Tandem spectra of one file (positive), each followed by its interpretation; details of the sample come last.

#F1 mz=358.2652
very strong (over 70%): 86.0953 [C5H12N+]
strong (30 to 70%): 199.1772 [C11H23N2O+]
medium (10 to 30%): 245.1822 [C12H25N2O3+]
weak (up to 10%): 87.0981,120.0779,132.0974,143.0953,159.0616,200.1795,202.1036 [C9H16NO4+],216.1165,227.1692
C18H36N3O4+; most likely C18H35N3O4 as [M+H]+. No structure assigned. This scan alone may not settle the call. It comes off at 208 s.
Candidates for C18H35N3O4 [M+H]+, with the chance of each: 0.13 Leu-leu-leu, CC(C)CC(N)C(=O)NC(CC(C)C)C(=O)NC(CC(C)C)C(=O)O | 0.03 Ile-Ile-Ile, CCC(C)C(N)C(=O)NC(C(=O)NC(C(=O)O)C(C)CC)C(C)CC | 0.84 not listed

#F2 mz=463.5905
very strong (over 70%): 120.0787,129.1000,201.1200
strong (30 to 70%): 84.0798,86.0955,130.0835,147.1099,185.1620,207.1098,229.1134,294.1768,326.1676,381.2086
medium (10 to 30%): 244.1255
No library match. Formula: undetermined. Small ions: 147.1099 C6H15N2O2+, 86.0955 C5H12N+, 84.0798 C5H10N+. It comes off at 209 s.

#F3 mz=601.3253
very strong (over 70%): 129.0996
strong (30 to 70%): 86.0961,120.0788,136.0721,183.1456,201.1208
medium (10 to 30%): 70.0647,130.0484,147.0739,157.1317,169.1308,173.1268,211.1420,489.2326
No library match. Formula: undetermined. Small ions: 147.0739 C5H11N2O3+, 86.0961 C5H12N+, 70.0647 C4H8N+. It comes off at 209 s.

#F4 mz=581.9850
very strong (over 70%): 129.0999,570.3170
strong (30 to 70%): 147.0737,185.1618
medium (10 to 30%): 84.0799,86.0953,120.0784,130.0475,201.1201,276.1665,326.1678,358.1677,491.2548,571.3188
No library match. Formula: undetermined. Small ions: 147.0737 C5H11N2O3+, 86.0953 C5H12N+, 84.0799 C5H10N+. It comes off at 209 s.

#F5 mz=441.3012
very strong (over 70%): 185.1619 [C10H21N2O+]
strong (30 to 70%): 116.0685,213.1563 [C11H21N2O2+]
medium (10 to 30%): 86.0953 [C5H12N+],186.1651,229.1512 [C11H21N2O3+]
weak (up to 10%): 72.0805,214.1595,230.1536,326.2398
C22H41N4O5+; most likely C22H40N4O5 as [M+H]+. No structure assigned. This scan alone may not settle the call. It comes off at 210 s.

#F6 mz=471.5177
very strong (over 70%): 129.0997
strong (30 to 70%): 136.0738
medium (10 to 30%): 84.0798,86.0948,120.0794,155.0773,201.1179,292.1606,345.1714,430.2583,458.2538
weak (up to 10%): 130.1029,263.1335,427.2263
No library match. Formula: undetermined. Small ions: 86.0948 C5H12N+, 84.0798 C5H10N+. It comes off at 210 s.

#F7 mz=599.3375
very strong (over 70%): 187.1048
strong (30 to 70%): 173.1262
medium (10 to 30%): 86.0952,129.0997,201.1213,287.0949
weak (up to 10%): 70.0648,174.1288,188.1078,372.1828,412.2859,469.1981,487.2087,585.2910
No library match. Formula: undetermined. Small ions: 86.0952 C5H12N+, 70.0648 C4H8N+. It comes off at 211 s.

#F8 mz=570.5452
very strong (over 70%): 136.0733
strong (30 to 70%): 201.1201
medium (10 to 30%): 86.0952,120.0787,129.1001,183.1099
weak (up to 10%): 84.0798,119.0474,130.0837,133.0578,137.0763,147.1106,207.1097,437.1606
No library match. Formula: undetermined. Small ions: 86.0952 C5H12N+, 84.0798 C5H10N+. It comes off at 212 s.

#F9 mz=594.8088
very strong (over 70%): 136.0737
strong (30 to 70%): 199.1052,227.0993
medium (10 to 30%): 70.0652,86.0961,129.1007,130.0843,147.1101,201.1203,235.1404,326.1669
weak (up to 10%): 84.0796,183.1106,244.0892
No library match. Formula: undetermined. Small ions: 147.1101 C6H15N2O2+, 86.0961 C5H12N+, 84.0796 C5H10N+, 70.0652 C4H8N+. It comes off at 213 s.

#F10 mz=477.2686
very strong (over 70%): 157.0945 [C7H13N2O2+],205.0979
strong (30 to 70%): 233.0927
medium (10 to 30%): 86.0952 [C5H12N+],120.0786,129.1003,136.0733,173.1264 [C8H17N2O2+],217.1341,245.1833 [C12H25N2O3+]
weak (up to 10%): 101.0695 [C4H9N2O+],158.0985,206.1003,263.1366
C21H41N4O6S+; most likely C21H40N4O6S as [M+H]+. No structure assigned. Likely class: Carboxylic acids and derivatives. This scan alone may not settle the call. It comes off at 213 s.

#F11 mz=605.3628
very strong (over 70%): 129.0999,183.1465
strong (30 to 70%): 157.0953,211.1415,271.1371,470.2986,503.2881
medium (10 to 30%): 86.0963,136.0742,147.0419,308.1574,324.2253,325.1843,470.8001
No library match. Formula: undetermined. Small ions: 86.0963 C5H12N+. It comes off at 213 s.

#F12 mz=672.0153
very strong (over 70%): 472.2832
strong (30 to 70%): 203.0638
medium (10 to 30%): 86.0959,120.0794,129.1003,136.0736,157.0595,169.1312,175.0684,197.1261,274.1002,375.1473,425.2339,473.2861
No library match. Formula: undetermined. Small ions: 86.0959 C5H12N+. It comes off at 213 s.

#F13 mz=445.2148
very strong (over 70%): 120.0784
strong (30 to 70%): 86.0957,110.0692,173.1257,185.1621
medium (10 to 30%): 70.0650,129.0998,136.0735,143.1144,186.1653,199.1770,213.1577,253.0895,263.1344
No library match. Formula: undetermined. Small ions: 86.0957 C5H12N+, 70.0650 C4H8N+. It comes off at 214 s.

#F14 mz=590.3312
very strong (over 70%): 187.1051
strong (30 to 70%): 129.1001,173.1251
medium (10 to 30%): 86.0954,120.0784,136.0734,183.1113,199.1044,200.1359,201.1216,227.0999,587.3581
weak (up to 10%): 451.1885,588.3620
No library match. Formula: undetermined. Small ions: 86.0954 C5H12N+. It comes off at 215 s.

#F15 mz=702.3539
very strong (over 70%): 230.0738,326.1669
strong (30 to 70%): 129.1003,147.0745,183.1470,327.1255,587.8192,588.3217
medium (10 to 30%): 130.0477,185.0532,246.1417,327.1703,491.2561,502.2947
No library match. Formula: undetermined. It comes off at 216 s.

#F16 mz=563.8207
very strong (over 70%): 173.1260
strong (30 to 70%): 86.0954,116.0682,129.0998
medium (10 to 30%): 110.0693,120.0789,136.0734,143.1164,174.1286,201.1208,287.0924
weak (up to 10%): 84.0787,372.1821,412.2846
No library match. Formula: undetermined. Small ions: 116.0682 C5H10NO2+, 86.0954 C5H12N+, 84.0787 C5H10N+. It comes off at 216 s.

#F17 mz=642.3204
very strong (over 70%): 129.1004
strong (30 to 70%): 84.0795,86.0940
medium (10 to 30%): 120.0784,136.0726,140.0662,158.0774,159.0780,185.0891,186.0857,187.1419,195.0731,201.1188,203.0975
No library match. Formula: undetermined. Small ions: 86.0940 C5H12N+, 84.0795 C5H10N+. It comes off at 218 s.

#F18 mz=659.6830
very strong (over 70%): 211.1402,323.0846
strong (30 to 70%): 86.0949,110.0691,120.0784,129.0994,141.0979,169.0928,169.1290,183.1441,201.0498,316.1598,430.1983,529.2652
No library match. Formula: undetermined. Small ions: 86.0949 C5H12N+. It comes off at 219 s.

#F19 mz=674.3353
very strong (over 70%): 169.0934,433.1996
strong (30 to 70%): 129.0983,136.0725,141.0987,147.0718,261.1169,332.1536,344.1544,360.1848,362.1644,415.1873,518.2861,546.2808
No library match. Formula: undetermined. It comes off at 219 s.

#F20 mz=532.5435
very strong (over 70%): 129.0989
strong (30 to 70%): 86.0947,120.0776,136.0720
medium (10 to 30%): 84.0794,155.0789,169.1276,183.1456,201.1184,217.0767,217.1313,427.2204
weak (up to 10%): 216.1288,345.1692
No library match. Formula: undetermined. Small ions: 86.0947 C5H12N+, 84.0794 C5H10N+. It comes off at 220 s.

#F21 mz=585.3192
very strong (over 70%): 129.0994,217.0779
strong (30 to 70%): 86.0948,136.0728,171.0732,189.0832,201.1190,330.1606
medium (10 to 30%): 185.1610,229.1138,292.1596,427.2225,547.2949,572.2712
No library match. Formula: undetermined. Small ions: 86.0948 C5H12N+. It comes off at 221 s.

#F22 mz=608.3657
very strong (over 70%): 156.0733
strong (30 to 70%): 86.0948 [C5H12N+],227.1343 [C6H19N4O5+],269.1558,340.2173,608.3671 [C29H50N7O7+ precursor]
medium (10 to 30%): 110.0691 [C5H8N3+],120.0770,129.0990,136.0720,312.2206 [C11H30N5O5+],341.2195
weak (up to 10%): 157.0769,251.1451
C29H50N7O7+; most likely C29H49N7O7 as [M+H]+. No structure assigned. It comes off at 222 s.

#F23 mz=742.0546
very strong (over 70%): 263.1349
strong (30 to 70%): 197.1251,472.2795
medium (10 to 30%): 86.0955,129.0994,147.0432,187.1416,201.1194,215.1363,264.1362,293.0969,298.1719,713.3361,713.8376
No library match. Formula: undetermined. Small ions: 86.0955 C5H12N+. It comes off at 223 s.

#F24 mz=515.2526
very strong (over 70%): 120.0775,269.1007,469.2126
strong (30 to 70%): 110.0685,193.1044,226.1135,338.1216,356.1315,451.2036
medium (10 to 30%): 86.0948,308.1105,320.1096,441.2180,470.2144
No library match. Formula: undetermined. Mass differences fit C2H6O to 469.2126. Small ions: 86.0948 C5H12N+. It comes off at 224 s.

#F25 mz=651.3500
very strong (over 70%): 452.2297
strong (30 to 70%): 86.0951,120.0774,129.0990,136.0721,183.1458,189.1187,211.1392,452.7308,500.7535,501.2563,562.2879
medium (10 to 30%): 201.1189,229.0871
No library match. Formula: undetermined. Small ions: 86.0951 C5H12N+. It comes off at 225 s.

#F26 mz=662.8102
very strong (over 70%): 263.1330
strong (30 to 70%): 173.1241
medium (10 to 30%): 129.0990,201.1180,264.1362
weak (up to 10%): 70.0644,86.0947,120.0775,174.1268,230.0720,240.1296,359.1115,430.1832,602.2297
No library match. Formula: undetermined. Small ions: 86.0947 C5H12N+, 70.0644 C4H8N+. It comes off at 226 s.

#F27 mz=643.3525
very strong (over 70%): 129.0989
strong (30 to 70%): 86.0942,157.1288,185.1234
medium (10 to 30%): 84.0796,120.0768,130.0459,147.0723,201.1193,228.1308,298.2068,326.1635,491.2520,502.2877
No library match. Formula: undetermined. Small ions: 86.0942 C5H12N+, 84.0796 C5H10N+. It comes off at 226 s.

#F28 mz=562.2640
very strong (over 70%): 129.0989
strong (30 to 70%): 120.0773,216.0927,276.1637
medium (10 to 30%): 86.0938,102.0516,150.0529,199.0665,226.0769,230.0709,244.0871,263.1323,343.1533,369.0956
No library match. Formula: undetermined. It comes off at 226 s.

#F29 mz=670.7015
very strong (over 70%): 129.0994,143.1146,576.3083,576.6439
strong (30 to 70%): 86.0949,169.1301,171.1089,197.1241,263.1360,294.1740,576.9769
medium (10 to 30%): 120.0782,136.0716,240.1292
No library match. Formula: undetermined. Small ions: 86.0949 C5H12N+. It comes off at 227 s.

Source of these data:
Organism or sample type: Solanum tuberosum
Acquired on: maXis
Preparation in this study: C18 reversed-phase UHPLC on a Bruker maXis Impact, positive polarity, LC-MS and LC-MS/MS.
Study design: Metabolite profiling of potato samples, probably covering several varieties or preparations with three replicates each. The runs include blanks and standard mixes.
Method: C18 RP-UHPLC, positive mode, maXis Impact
Data set: Food potato 2018
MassIVE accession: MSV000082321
